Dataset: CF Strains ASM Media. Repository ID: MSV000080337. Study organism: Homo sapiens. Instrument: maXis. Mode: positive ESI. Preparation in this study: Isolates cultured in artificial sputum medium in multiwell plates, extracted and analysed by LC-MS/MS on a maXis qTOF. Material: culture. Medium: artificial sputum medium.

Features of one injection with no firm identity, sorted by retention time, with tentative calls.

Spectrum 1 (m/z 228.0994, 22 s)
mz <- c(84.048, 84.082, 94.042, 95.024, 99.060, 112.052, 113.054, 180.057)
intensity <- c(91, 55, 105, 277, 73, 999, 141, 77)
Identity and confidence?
Tentatively Deoxycytidine, N=c1ccn(C2CC(O)C(CO)O2)c(O)n1 or a related isomer (C9H13N3O4, [M+H]+). Confidence 0.58.
Possible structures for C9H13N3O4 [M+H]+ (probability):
- Deoxycytidine, N=c1ccn(C2CC(O)C(CO)O2)c(O)n1, p=0.50
- CC1OC(n2ccc(N)nc2=O)C(O)C1O, p=0.03
- other, p=0.47
Peak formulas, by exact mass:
- 95.024 C4H3N2O+ (C5H11NO3 lost)

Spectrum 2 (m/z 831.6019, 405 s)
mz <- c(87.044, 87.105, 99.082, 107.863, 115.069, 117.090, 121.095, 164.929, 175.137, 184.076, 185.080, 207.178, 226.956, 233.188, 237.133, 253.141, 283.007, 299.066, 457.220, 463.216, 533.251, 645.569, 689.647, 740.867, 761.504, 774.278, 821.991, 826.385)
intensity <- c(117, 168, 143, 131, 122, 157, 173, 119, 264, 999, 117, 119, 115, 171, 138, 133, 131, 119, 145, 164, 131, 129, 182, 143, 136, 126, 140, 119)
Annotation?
Small ions: 99.082 C6H11O+, 87.044 C4H7O2+.

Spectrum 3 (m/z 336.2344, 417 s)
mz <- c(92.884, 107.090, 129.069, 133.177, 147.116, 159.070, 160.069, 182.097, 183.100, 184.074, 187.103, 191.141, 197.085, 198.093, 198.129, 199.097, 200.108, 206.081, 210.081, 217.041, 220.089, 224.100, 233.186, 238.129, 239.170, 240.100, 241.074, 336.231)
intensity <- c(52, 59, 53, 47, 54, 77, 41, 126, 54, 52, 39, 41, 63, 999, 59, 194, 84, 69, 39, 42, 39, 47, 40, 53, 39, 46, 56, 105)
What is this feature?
Formula candidates: C23H30NO+ (score 0.34, explains 45%).
